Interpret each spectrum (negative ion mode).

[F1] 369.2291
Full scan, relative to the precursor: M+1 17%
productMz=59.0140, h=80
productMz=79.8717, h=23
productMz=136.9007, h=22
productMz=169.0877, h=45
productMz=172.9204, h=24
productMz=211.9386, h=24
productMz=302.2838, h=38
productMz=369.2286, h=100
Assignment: Composition C20H33O6-; not identified further. A better scan would help confirm this. tR 11.5 min. Energy setting: 40.

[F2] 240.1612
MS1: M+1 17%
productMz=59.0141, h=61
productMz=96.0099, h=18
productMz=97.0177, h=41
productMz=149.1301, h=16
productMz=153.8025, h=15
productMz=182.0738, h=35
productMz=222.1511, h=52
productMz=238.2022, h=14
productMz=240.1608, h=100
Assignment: Best ion formula, uncertain: C13H22NO3-. tR 11.5 min. Energy setting: 40.
Assigned peaks: 59.0141: C2H3O2- loss of C11H19NO; 96.0099: C4H2NO2- loss of C9H20O; 97.0177: C4H3NO2-•; 222.1511: C13H20NO2- loss of H2O; 240.1608: C13H22NO3- precursor

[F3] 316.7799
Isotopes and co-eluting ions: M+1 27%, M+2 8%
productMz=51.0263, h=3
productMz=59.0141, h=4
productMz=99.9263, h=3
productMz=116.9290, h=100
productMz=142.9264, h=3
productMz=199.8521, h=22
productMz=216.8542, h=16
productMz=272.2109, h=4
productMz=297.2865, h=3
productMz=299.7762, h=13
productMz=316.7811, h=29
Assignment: Reads as inorganic or metal-containing ion. tR 11.5 min. Energy setting: 40.

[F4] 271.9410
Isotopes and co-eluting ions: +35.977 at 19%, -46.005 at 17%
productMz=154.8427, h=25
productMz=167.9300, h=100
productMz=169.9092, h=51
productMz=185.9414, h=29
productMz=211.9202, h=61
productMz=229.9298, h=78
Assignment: Reads as inorganic or metal-containing ion. tR 11.5 min. Energy setting: 40.

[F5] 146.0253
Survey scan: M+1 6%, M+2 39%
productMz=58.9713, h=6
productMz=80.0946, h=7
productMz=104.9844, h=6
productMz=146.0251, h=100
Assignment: Best ion formula, uncertain: C8H4NO2-. tR 11.5 min. Energy setting: 40.

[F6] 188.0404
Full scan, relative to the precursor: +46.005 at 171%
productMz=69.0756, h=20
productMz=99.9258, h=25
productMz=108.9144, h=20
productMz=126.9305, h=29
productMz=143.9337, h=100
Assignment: Reads as inorganic or metal-containing ion. tR 11.5 min. Energy setting: 40.

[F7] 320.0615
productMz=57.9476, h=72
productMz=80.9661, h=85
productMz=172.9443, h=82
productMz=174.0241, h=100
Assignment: Reads as inorganic or metal-containing ion. tR 11.5 min. Energy setting: 40.

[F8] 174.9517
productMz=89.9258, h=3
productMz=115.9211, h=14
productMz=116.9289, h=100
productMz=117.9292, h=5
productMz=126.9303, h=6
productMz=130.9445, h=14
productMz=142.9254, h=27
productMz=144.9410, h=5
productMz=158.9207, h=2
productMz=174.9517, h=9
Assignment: Reads as inorganic or metal-containing ion. tR 11.5 min. Energy setting: 40.

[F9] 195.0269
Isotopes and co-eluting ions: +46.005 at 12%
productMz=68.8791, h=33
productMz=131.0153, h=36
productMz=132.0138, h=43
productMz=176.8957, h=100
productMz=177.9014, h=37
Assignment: Reads as inorganic or metal-containing ion. tR 11.5 min. Energy setting: 40.

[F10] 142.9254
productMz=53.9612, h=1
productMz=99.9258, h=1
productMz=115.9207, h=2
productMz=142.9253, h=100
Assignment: Best ion formula, uncertain: C3BrN2-. A better scan would help confirm this. tR 11.5 min. Energy setting: 40.

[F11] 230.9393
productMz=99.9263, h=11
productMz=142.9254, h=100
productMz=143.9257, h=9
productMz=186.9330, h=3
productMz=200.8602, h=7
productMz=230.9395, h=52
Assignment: Reads as inorganic or metal-containing ion. tR 11.5 min. Energy setting: 40.

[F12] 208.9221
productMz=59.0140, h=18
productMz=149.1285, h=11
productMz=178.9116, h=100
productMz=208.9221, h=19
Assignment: Reads as inorganic or metal-containing ion. A better scan would help confirm this. The spectrum may be mixed. tR 11.6 min. Energy setting: 40.

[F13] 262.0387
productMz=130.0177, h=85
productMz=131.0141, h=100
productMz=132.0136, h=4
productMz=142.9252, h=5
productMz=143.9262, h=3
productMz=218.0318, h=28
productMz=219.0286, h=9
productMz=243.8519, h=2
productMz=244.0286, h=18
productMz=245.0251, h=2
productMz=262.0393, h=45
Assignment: Reads as metal adduct ion. tR 11.6 min. Energy setting: 40.

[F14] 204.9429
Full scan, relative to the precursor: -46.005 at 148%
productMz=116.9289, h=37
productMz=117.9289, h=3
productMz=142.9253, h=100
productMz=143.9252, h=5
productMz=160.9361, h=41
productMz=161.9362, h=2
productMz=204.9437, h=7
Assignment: Reads as inorganic or metal-containing ion. tR 11.6 min. Energy setting: 40.

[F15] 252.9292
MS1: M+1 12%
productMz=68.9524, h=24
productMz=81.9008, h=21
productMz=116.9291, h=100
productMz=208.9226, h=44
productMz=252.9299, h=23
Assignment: Reads as inorganic or metal-containing ion. tR 11.6 min. Energy setting: 40.

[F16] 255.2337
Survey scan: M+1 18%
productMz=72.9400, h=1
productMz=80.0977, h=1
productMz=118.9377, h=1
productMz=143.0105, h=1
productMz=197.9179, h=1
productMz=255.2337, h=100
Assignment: Composition C16H31O2-; not identified further. tR 11.6 min. Energy setting: 40.

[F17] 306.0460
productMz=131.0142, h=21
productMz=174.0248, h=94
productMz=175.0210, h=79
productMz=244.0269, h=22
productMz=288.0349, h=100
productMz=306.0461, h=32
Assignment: Neutral losses: H2O to 288.0349. Candidate ion formulas, none certain: C14H10ClFN3O2- (88% of fragment height). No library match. tR 11.6 min. Energy setting: 40.

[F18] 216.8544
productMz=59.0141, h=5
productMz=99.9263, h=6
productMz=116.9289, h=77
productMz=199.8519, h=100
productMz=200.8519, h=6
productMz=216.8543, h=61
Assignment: Reads as inorganic or metal-containing ion. tR 11.6 min. Energy setting: 40.

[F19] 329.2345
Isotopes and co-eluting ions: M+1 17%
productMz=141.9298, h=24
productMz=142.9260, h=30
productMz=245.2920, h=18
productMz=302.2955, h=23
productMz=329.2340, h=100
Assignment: Best ion formula, uncertain: C18H33O5-. tR 11.6 min. Energy setting: 40.

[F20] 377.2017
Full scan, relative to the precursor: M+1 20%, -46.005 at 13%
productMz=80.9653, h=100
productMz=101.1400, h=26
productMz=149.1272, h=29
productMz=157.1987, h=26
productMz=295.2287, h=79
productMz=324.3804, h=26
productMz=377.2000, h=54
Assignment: Best ion formula, uncertain: C18H33O6S-. A better scan would help confirm this. tR 11.6 min. Energy setting: 40.
Assigned peaks: 80.9653: HO3S-; 295.2287: C18H31O3- loss of H2O3S; 377.2000: C18H33O6S- precursor

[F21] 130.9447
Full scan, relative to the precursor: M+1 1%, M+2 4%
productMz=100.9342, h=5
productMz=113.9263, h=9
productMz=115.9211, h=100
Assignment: Reads as inorganic or metal-containing ion. tR 11.6 min. Energy setting: 40.

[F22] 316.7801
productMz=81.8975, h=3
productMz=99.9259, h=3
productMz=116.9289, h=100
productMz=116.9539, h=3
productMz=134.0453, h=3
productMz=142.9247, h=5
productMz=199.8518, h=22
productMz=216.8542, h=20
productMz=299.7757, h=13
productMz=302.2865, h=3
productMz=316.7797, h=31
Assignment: Reads as inorganic or metal-containing ion. tR 11.7 min. Energy setting: 40.

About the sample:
Source: Mus musculus
Mass spectrometer: Thermo Q Exactive HF hybrid Orbitrap
Genotype: wild type
Material: anterior cingulate cortex
Strain: C57 (wild-type control for Shank3b)
Run details: treatment: WT; sample source: Anterior Cingulate Cortex; chromatography: Reversed phase; Thermo Hypersil GOLD aQ (100 x 2.1mm,1.9um)
Study: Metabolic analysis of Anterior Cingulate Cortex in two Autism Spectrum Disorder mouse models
